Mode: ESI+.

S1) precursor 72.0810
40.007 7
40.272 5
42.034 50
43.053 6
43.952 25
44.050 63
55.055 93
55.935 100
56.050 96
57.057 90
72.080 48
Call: Best ion formula, uncertain: C4H10N+. The call may need more than this one scan. Estimated probability 0.82.
Annotated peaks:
72.080 C4H10N+ (precursor)
56.050 C3H6N+ (CH4 lost)
55.055 C4H7+ (NH3 lost)
44.050 C2H6N+ (C2H4 lost)
42.034 C2H4N+ (C2H6 lost)

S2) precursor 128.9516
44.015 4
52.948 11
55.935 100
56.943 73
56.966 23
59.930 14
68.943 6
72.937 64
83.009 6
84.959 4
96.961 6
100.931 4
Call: Reads as inorganic or metal-containing ion. Estimated probability 0.80.

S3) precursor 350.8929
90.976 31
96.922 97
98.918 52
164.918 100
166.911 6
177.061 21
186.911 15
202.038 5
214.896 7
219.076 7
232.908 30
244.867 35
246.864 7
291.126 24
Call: Reads as inorganic or metal-containing ion. Estimated probability 0.65.

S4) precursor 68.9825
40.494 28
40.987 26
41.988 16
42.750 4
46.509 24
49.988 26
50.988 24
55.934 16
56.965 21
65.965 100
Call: Reads as inorganic or metal-containing ion. Estimated probability 0.80.

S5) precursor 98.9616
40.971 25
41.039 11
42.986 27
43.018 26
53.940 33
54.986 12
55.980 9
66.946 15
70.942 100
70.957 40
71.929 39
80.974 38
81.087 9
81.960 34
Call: Reads as inorganic or metal-containing ion. Estimated probability 0.80.

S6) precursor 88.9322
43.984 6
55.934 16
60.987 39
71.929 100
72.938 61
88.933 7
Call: Reads as inorganic or metal-containing ion. Estimated probability 0.80.

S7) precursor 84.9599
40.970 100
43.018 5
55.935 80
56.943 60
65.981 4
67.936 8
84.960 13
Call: Reads as inorganic or metal-containing ion. Estimated probability 0.80.

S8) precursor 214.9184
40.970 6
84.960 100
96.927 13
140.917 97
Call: Reads as inorganic or metal-containing ion. Estimated probability 0.80.

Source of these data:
Species: Homo sapiens
Acquired on: 6545 Q-TOF LC/MS
This injection: dose: 15 uL injection
Project: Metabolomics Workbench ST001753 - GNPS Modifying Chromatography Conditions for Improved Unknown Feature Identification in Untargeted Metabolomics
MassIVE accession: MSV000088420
